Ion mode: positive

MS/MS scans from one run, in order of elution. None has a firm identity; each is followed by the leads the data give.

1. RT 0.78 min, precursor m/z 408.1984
70.0656 (53, C4H8N+), 72.0811 (30, C4H10N+), 84.0446 (15, C4H6NO+), 84.0809 (31, C5H10N+), 85.0285 (9, C4H5O2+), 86.0965 (61, C5H12N+), 87.0556 (14, C3H7N2O+), 96.0444 (20, C5H6NO+), 116.0706 (9, C5H10NO2+), 120.0810 (23, C8H10N+), 126.0550 (14, C6H8NO2+), 129.0661 (23, C5H9N2O2+), 129.1022 (25, C6H13N2O+), 132.1020 (27, C6H14NO2+), 136.0759 (27, C8H10NO+), 141.1022 (22, C7H13N2O+), 166.0725 (19), 166.0866 (43, C9H12NO2+), 182.0816 (9, C9H12NO3+), 183.1132 (30, C9H15N2O2+), 187.1074 (28, C8H15N2O3+), 200.1395 (16, C9H18N3O2+), 211.1079 (9, C10H15N2O3+), 212.0921 (64, C10H14NO4+), 229.1185 (100, C10H17N2O4+), 246.1451 (26, C10H20N3O4+), 271.1299 (21, C12H19N2O5+), 288.1555 (31, C12H22N3O5+)
Assignment: Ion C16H30N3O9+, likely [M+H]+ of C16H29N3O9; structure open. Estimated probability 0.75.

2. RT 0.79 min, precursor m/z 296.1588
56.0502 (9, C3H6N+), 69.0703 (8, C5H9+), 70.0655 (34, C4H8N+), 72.0811 (49, C4H10N+), 74.0604 (20, C3H8NO+), 84.0447 (16, C4H6NO+), 84.0810 (81, C5H10N+), 86.0967 (100, C5H12N+), 88.0394 (17, C3H6NO2+), 110.0716 (20, C5H8N3+), 114.0667 (7, C4H8N3O+), 116.0709 (8, C5H10NO2+), 120.0811 (76, C8H10N+), 121.0846 (8), 122.0717 (9, C6H8N3+), 129.1022 (26, C6H13N2O+), 130.0866 (37, C6H12NO2+), 136.0760 (19, C8H10NO+), 137.0458 (7), 147.1129 (29, C6H15N2O2+), 156.0768 (7, C6H10N3O2+), 162.0917 (26, C10H12NO+), 173.1286 (8, C8H17N2O2+), 183.0742 (29, C6H12N2NaO3+), 201.1231 (8, C9H17N2O3+ loss of C3H6NNaO), 211.1081 (8, C10H15N2O3+ loss of C2H8NNaO), 278.1497 (7), 296.1590 (92, C12H23N3NaO4+ precursor)
Assignment: Ion C12H23N3NaO4+, likely [M+Na]+ of C12H23N3O4; structure open. Estimated probability 0.71.

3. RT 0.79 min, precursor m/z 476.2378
70.0653 (17, C4H8N+), 72.0813 (28, C4H10N+), 74.0603 (7, C3H8NO+), 84.0446 (20, C4H6NO+), 84.0810 (12, C5H10N+), 86.0968 (100, C5H12N+), 87.0556 (7, C3H7N2O+), 102.0552 (12, C4H8NO2+), 110.0716 (8, C5H8N3+), 116.0707 (6, C5H10NO2+), 129.0665 (5, C5H9N2O2+), 129.1032 (6, C6H13N2O+), 130.0508 (6, C5H8NO3+), 130.0863 (7, C6H12NO2+), 145.0620 (6), 145.0974 (8, C6H13N2O2+), 146.0596 (6, C9H8NO+), 157.1336 (6, C8H17N2O+), 159.0773 (7, C6H11N2O3+), 173.0928 (20, C7H13N2O3+), 188.0713 (45, C11H10NO2+), 201.0867 (10, C8H13N2O4+), 205.0984 (10, C11H13N2O2+), 214.1201 (7), 231.0983 (6, C9H15N2O5+), 244.1298 (11, C10H18N3O4+), 276.1556 (10, C11H22N3O5+), 320.9908 (6)
Assignment: Tentative composition C19H34N5O9+. Estimated probability 0.82.

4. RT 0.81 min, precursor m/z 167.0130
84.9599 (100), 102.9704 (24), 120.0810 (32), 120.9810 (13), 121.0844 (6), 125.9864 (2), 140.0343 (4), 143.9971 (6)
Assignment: Probably not a sample metabolite as such: calcium adduct ion, CaC5H7N2O2+. Estimated probability 0.86.

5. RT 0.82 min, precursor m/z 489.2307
70.0655 (23, C4H8N+), 72.0813 (30, C4H10N+), 74.0604 (34, C3H8NO+), 84.0448 (29, C4H6NO+), 84.0811 (19, C5H10N+), 86.0967 (100, C5H12N+), 87.0555 (39, C3H7N2O+), 88.0397 (17, C3H6NO2+), 101.0713 (9, C4H9N2O+), 102.0552 (24, C4H8NO2+), 136.0762 (8, C8H10NO+), 143.1175 (37, C7H15N2O+), 171.1129 (22, C8H15N2O2+), 187.1077 (9, C8H15N2O3+), 199.0713 (10, C8H11N2O4+), 200.1028 (23, C8H14N3O3+), 200.1405 (8, C9H18N3O2+), 201.0869 (21, C8H13N2O4+), 216.0987 (18, C8H14N3O4+), 218.1135 (10, C8H16N3O4+), 226.0828 (22, C9H12N3O4+), 229.1193 (8), 230.1147 (33, C9H16N3O4+), 244.0928 (57, C9H14N3O5+), 246.1451 (27, C10H20N3O4+), 319.1611 (16, C12H23N4O6+), 358.1362 (8, C13H20N5O7+), 359.1195 (16, C13H19N4O8+)
Assignment: Tentatively CCC(C)C(NC(=O)C(CC(N)=O)NC(=O)C(CCC(=O)O)NC(=O)C(N)CC(N)=O)C(=O)O or a related isomer (C19H32N6O9, [M+H]+). Class: Polypeptides. Estimated probability 0.51.
Structure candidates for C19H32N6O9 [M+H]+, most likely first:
  0.19 CCC(C)C(NC(=O)C(CC(N)=O)NC(=O)C(CCC(=O)O)NC(=O)C(N)CC(N)=O)C(=O)O
  0.05 CC(C)CC(NC(=O)C(CC(N)=O)NC(=O)C(CCC(=O)O)NC(=O)C(N)CC(N)=O)C(=O)O (in silico)
  0.76 something else

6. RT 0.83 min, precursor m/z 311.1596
56.0501 (2, C3H6N+), 60.0448 (3, C2H6NO+), 70.0656 (18, C4H8N+), 72.0810 (10, C4H10N+), 74.0604 (6, C3H8NO+), 82.0653 (2, C5H8N+), 84.0447 (4, C4H6NO+), 84.0810 (41, C5H10N+), 86.0966 (21, C5H12N+), 104.0529 (3), 110.0714 (3), 116.0710 (3, C5H10NO2+), 120.0808 (15, C8H10N+), 126.0913 (6, C7H12NO+), 129.1023 (8, C6H13N2O+), 130.0863 (18, C6H12NO2+), 136.0760 (3, C8H10NO+), 140.0707 (23, C7H10NO2+), 147.1129 (3, C6H15N2O2+), 154.0854 (2), 166.0864 (9, C9H12NO2+), 169.1337 (6, C9H17N2O+), 182.0806 (2, C9H12NO3+), 187.1430 (3), 211.1066 (11), 213.1237 (3, C10H17N2O3+ loss of C5H6O2), 269.1493 (2, C13H21N2O4+ loss of C2H2O), 311.1597 (100, C15H23N2O5+ precursor)
Assignment: Tentative composition C15H23N2O5+. Estimated probability 0.74.

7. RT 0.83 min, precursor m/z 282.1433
69.0706 (6, C5H9+), 70.0655 (32, C4H8N+), 72.0812 (74, C4H10N+), 74.0602 (6, C3H8NO+), 84.0441 (8, C4H6NO+), 84.0810 (80, C5H10N+), 86.0966 (51, C5H12N+), 87.0440 (16, C4H7O2+), 87.0998 (7), 95.0605 (5, C5H7N2+), 110.0707 (8, C5H8N3+), 114.0662 (11, C4H8N3O+), 120.0808 (48, C8H10N+), 121.0645 (6, C8H9O+), 121.0840 (6), 129.1022 (31, C6H13N2O+), 130.0863 (24, C6H12NO2+), 136.0760 (11, C8H10NO+), 147.1128 (10, C6H15N2O2+), 169.0586 (61, C5H10N2NaO3+), 173.1290 (20, C8H17N2O2+), 178.0853 (5), 179.0828 (5, C9H11N2O2+), 182.0813 (6, C9H12NO3+), 195.1131 (9, C10H15N2O2+ loss of CH6NNaO2), 207.1154 (6), 218.0945 (7), 282.1417 (100, C11H21N3NaO4+ precursor)
Assignment: Tentative composition C11H21N3NaO4+. Another ion of the same compound would help confirm this. Estimated probability 0.60.

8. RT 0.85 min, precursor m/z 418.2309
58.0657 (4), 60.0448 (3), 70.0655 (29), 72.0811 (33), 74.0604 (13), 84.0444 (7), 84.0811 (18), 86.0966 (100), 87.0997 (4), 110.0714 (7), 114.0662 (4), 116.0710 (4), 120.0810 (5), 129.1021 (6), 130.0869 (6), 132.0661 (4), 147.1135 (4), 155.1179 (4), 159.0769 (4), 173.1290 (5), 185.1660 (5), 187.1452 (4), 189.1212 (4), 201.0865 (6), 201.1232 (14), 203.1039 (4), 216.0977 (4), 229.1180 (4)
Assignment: By mass alone: 130.0869 C6H12NO2+, 110.0714 C5H8N3+, 86.0966 C5H12N+, 84.0811 C5H10N+, 84.0444 C4H6NO+, 74.0604 C3H8NO+, 72.0811 C4H10N+, 70.0655 C4H8N+. Possible markers: 86.0966 (leucine or isoleucine immonium), 84.0811 (lysine or pipecolate immonium), 70.0655 (proline immonium). No confident formula. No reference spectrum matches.

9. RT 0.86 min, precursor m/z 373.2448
70.0656 (14, C4H8N+), 72.0812 (15, C4H10N+), 84.0445 (11, C4H6NO+), 84.0810 (18, C5H10N+), 86.0966 (100, C5H12N+), 87.0558 (3), 101.0713 (8, C4H9N2O+), 102.0551 (2), 110.0714 (2), 114.0666 (7, C4H8N3O+), 116.0709 (3), 129.1024 (12, C6H13N2O+), 130.0502 (34, C5H8NO3+), 130.0866 (9, C6H12NO2+), 147.0766 (60, C5H11N2O3+), 147.1130 (9, C6H15N2O2+), 148.0802 (2), 159.1132 (2), 173.1292 (6, C8H17N2O2+), 185.1650 (10, C10H21N2O+), 199.1808 (24, C11H23N2O+), 203.1040 (2), 213.1604 (2), 227.1751 (3), 260.1609 (9, C11H22N3O4+), 373.2421 (2, C17H33N4O5+ precursor)
Assignment: Tentatively Ile-Ile-Gln, CCC(C)C(N)C(=O)NC(C(=O)NC(CCC(N)=O)C(=O)O)C(C)CC or a related isomer (C17H32N4O5, [M+H]+). Estimated probability 0.52.
Structure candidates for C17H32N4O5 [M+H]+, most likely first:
  0.16 Ile-Ile-Gln, CCC(C)C(N)C(=O)NC(C(=O)NC(CCC(N)=O)C(=O)O)C(C)CC
  0.05 Ile-Leu-Gln, CCC(C)C(N)C(=O)NC(CC(C)C)C(=O)NC(CCC(N)=O)C(=O)O
  0.04 Leu-Ile-Gln, CCC(C)C(NC(=O)C(N)CC(C)C)C(=O)NC(CCC(N)=O)C(=O)O
  0.04 Leu-Leu-Gln, CC(C)CC(N)C(=O)NC(CC(C)C)C(=O)NC(CCC(N)=O)C(=O)O
  0.71 something else

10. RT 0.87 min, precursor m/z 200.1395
55.9349 (4), 70.0656 (3), 74.0968 (5, C4H12N+), 82.0653 (2), 84.0810 (4), 86.0966 (3), 88.9686 (4), 110.0710 (2), 114.0664 (100, C4H8N3O+ loss of C5H10O), 120.0809 (3), 125.9612 (3), 126.0914 (7, C7H12NO+ loss of C2H6N2O), 128.9509 (16), 131.9742 (4), 135.9454 (5), 146.9614 (13), 153.9561 (5), 154.0865 (30, C8H12NO2+ loss of CH6N2), 155.9751 (3), 158.9616 (4), 176.9807 (4), 177.9568 (3), 182.0814 (3), 200.1394 (6, C9H18N3O2+ precursor)
Assignment: Tentative composition C9H18N3O2+. May be an in-source fragment. Estimated probability 0.80.

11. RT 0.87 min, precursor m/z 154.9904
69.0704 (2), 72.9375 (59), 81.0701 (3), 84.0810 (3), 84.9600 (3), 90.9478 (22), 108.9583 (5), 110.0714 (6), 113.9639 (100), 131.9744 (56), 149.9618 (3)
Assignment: Likely inorganic or metal-containing ion. Estimated probability 0.80.

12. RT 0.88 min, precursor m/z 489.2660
70.0655 (52, C4H8N+), 72.0811 (42, C4H10N+), 74.0604 (28, C3H8NO+), 84.0447 (37, C4H6NO+), 84.0810 (30, C5H10N+), 86.0967 (100, C5H12N+), 87.0555 (40, C3H7N2O+), 101.0715 (15, C4H9N2O+), 102.0552 (31, C4H8NO2+), 110.0720 (13, C5H8N3+), 116.0708 (15, C5H10NO2+), 119.0814 (10, C4H11N2O2+), 129.1023 (14, C6H13N2O+), 130.0868 (13, C6H12NO2+), 136.0757 (11, C8H10NO+), 143.1183 (38, C7H15N2O+), 171.1129 (12, C8H15N2O2+), 187.0721 (11), 199.0704 (9), 200.1033 (10, C8H14N3O3+), 201.1237 (11, C9H17N2O3+), 216.0985 (12, C8H14N3O4+), 226.0829 (11, C9H12N3O4+), 229.1200 (10, C11H13N6+), 230.1144 (9, C9H16N3O4+), 244.0931 (32, C9H14N3O5+), 246.1451 (35, C10H20N3O4+), 359.1199 (11, C13H19N4O8+)
Assignment: Ion C20H37N6O8+, likely [M+H]+ of C20H36N6O8; structure open. A better scan would help confirm this. Estimated probability 0.72.

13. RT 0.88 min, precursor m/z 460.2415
70.0656 (20, C4H8N+), 72.0812 (45, C4H10N+), 84.0446 (18, C4H6NO+), 84.0810 (16, C5H10N+), 86.0966 (100, C5H12N+), 101.0712 (4, C4H9N2O+), 102.0553 (12, C4H8NO2+), 114.0664 (5, C4H8N3O+), 116.0707 (6, C5H10NO2+), 129.1022 (12, C6H13N2O+), 133.0612 (12, C4H9N2O3+), 143.1184 (14, C7H15N2O+), 147.1130 (6, C6H15N2O2+), 171.1132 (7, C8H15N2O2+), 186.1243 (12, C8H16N3O2+), 187.1082 (16, C8H15N2O3+), 188.0712 (6, C11H10NO2+), 197.1298 (5, C10H17N2O2+), 201.0876 (6, C8H13N2O4+), 201.1238 (18, C9H17N2O3+), 203.1398 (5, C9H19N2O3+), 214.1198 (15, C9H16N3O3+), 215.1037 (11, C9H15N2O4+), 215.1395 (6, C10H19N2O3+), 229.1177 (4, C10H17N2O4+), 229.1557 (5, C11H21N2O3+), 231.0967 (5), 246.1448 (7, C10H20N3O4+)
Assignment: Ion C19H34N5O8+, likely [M+H]+ of C19H33N5O8; structure open. Estimated probability 0.82.

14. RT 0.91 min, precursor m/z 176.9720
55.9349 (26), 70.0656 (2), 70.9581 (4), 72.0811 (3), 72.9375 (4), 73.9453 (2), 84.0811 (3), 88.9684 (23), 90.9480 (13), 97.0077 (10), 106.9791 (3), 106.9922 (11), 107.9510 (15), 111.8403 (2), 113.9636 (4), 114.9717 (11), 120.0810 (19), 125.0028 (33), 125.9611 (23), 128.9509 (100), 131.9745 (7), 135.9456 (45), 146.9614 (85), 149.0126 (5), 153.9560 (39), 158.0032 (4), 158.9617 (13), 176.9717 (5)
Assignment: Likely inorganic or metal-containing ion. Estimated probability 0.80.

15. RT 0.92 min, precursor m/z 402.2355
70.0655 (42, C4H8N+), 72.0811 (83, C4H10N+), 84.0446 (9, C4H6NO+), 84.0810 (37, C5H10N+), 86.0966 (100, C5H12N+), 89.0709 (7, C3H9N2O+), 101.0708 (5, C4H9N2O+), 102.0551 (8, C4H8NO2+), 110.0716 (25, C5H8N3+), 116.0709 (25, C5H10NO2+), 120.0806 (6, C8H10N+), 129.1024 (24, C6H13N2O+), 130.0865 (8, C6H12NO2+), 133.0615 (8, C4H9N2O3+), 143.1180 (14, C7H15N2O+), 147.1130 (5, C6H15N2O2+), 155.0816 (7, C7H11N2O2+), 157.1339 (16, C8H17N2O+), 171.1132 (16, C8H15N2O2+), 173.0924 (9, C7H13N2O3+), 185.1293 (6, C9H17N2O2+), 185.1659 (6, C10H21N2O+), 187.0726 (7, C7H11N2O4+), 200.1037 (20, C8H14N3O3+), 201.0878 (8, C8H13N2O4+), 201.1247 (7, C9H17N2O3+), 215.1376 (7), 283.1275 (9)
Assignment: Tentative composition C17H32N5O6+. Another ion of the same compound would help confirm this. Estimated probability 0.63.

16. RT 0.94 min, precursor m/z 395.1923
70.0655 (16, C4H8N+), 72.0811 (100, C4H10N+), 84.0446 (5, C4H6NO+), 84.0811 (23, C5H10N+), 86.0966 (32, C5H12N+), 87.0557 (4), 88.0395 (15, C3H6NO2+), 102.0551 (3), 110.0716 (10, C5H8N3+), 116.0707 (5, C5H10NO2+), 120.0808 (64, C8H10N+), 127.0873 (4, C6H11N2O+), 129.1026 (11, C6H13N2O+), 130.0861 (5, C6H12NO2+), 136.0762 (14, C8H10NO+), 141.1024 (5, C7H13N2O+), 147.1129 (3), 165.0555 (5, C9H9O3+), 165.1022 (15, C9H13N2O+), 169.0976 (15, C8H13N2O2+), 182.0810 (4, C9H12NO3+), 186.1244 (30, C8H16N3O2+), 197.0926 (5, C9H13N2O3+), 214.1182 (19, C9H16N3O3+), 230.1148 (3), 262.0714 (3), 276.1350 (5, C14H18N3O3+), 296.1242 (3)
Assignment: Ion C18H27N4O6+, likely [M+H]+ of C18H26N4O6; structure open. A better scan would help confirm this. Estimated probability 0.74.
Structure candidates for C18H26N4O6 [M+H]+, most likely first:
  0.23 Val-Asn-Tyr, CC(C)C(N)C(=O)NC(CC(N)=O)C(=O)NC(Cc1ccc(O)cc1)C(=O)O
  0.77 something else

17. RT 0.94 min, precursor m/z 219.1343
56.9654 (16), 57.0340 (8, C3H5O+), 60.0449 (74, C2H6NO+), 67.0547 (9, C5H7+), 69.0703 (9, C5H9+), 70.0657 (11, C4H8N+), 72.0812 (31, C4H10N+), 74.0604 (15, C3H8NO+), 84.0812 (31, C5H10N+), 85.0652 (9, C5H9O+), 86.0966 (93, C5H12N+), 90.0552 (38, C3H8NO2+), 100.0755 (8, C5H10NO+), 103.0394 (10, C4H7O3+), 114.0668 (13), 120.0813 (36, C8H10N+ loss of CH9NO4), 132.1018 (59, C6H14NO2+ loss of C3H5NO2), 137.0596 (8, C8H9O2+ loss of CH10N2O2), 137.0962 (12), 154.9323 (14), 160.9666 (8), 172.9413 (78), 173.1285 (49, C8H17N2O2+ loss of CH2O2), 190.9523 (100), 195.9591 (28), 196.9421 (8), 202.1077 (11, C9H16NO4+ loss of NH3), 213.9701 (18)
Assignment: The ion is C9H19N2O4+. Class: Carboxylic acids and derivatives. Estimated probability 1.00.

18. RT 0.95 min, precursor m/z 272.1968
70.0655 (4, C4H8N+), 72.0448 (3), 72.0812 (8, C4H10N+), 84.0810 (7, C5H10N+), 84.9598 (2), 86.0965 (9, C5H12N+), 99.0917 (10, C5H11N2+), 100.0758 (100, C5H10NO+), 114.0662 (3), 114.0915 (19, C6H12NO+), 116.0710 (3), 129.1021 (4), 143.1182 (3), 171.1494 (33, C9H19N2O+), 192.9110 (3), 212.1760 (62, C11H22N3O+ loss of C2H4O2), 213.1600 (25, C11H21N2O2+ loss of C2H5NO), 230.1866 (27, C11H24N3O2+ loss of C2H2O), 248.9008 (2), 272.1970 (19, C13H26N3O3+ precursor)
Assignment: Tentatively N-[4-[3-acetamidopropyl(acetyl)amino]butyl]acetamide, CC(=O)NCCCCN(CCCNC(C)=O)C(C)=O (C13H25N3O3, [M+H]+). Class: Carboxylic acids and derivatives. Estimated probability 0.56.
Structure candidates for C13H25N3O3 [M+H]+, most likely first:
  0.56 N-[4-[3-acetamidopropyl(acetyl)amino]butyl]acetamide, CC(=O)NCCCCN(CCCNC(C)=O)C(C)=O
  0.44 something else

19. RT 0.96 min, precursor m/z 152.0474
56.9654 (3), 58.0657 (38, C3H8N+ loss of C3H3KO), 59.0735 (60), 59.9243 (2), 70.9422 (9), 79.0547 (2), 82.0657 (2), 84.0810 (4, C5H10N+ loss of CHKO), 95.0859 (2), 100.0246 (13), 105.0034 (4), 107.0494 (5), 107.9605 (2), 109.0652 (2), 111.0443 (2), 111.9685 (11), 113.9641 (3), 114.1280 (4), 118.0350 (3), 122.0196 (4), 123.0807 (3), 128.0193 (26), 129.0213 (4), 129.9789 (5), 130.0166 (2), 146.0301 (3), 152.0472 (100, C6H11KNO+ precursor)
Assignment: Tentative composition C6H11KNO+. Another ion of the same compound would help confirm this. Estimated probability 0.88.
